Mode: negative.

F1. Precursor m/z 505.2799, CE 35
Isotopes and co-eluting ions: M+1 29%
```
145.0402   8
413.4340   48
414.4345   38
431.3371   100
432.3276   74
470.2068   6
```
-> Composition C28H41O8-; not identified further. A better scan would help confirm this. Much of the strong signal is not assigned to this ion. Eluted at 4670 s.

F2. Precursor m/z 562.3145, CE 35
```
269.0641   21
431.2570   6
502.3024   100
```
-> Ion formula probably C27H49NO9P-. The spectrum may be mixed. Eluted at 4670 s.

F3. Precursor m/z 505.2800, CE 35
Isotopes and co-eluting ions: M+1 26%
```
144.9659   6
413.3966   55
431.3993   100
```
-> Composition C28H41O8-; not identified further. A better scan would help confirm this. Much of the strong signal is not assigned to this ion. Eluted at 4672 s.

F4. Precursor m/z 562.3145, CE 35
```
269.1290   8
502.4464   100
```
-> Ion formula probably C27H49NO9P-. A better scan would help confirm this. Much of the strong signal is not assigned to this ion. The spectrum may be mixed. Eluted at 4672 s.

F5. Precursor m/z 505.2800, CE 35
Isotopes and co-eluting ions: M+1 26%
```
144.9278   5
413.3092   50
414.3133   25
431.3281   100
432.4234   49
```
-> Ion formula probably C28H41O8-. A better scan would help confirm this. Much of the strong signal is not assigned to this ion. Eluted at 4673 s.

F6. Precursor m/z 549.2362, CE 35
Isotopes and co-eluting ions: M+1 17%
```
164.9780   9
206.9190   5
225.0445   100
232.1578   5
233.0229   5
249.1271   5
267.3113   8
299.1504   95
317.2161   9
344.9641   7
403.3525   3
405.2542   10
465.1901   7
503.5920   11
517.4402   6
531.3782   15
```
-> Not annotated. Eluted at 4673 s.

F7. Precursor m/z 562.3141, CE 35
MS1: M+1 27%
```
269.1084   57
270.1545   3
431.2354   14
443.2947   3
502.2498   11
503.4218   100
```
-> Ion formula probably C27H49NO9P-. A better scan would help confirm this. Much of the strong signal is not assigned to this ion. Eluted at 4675 s.

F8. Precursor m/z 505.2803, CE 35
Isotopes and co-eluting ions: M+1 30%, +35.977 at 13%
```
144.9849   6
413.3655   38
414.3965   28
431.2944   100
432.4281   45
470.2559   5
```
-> Ion formula probably C28H41O8-. A better scan would help confirm this. Much of the strong signal is not assigned to this ion. Eluted at 4676 s.

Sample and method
Listed for the study as a whole: Petroselinum crispum, blank sample
Mass spectrometer: LTQ-FT (Thermo Fisher Scientific)
Sample metadata: organism: Petroselinum crispum; cultivar: Paramount; treatment: cultivation shelf grown
Dataset: LC-MS analysis of parsley
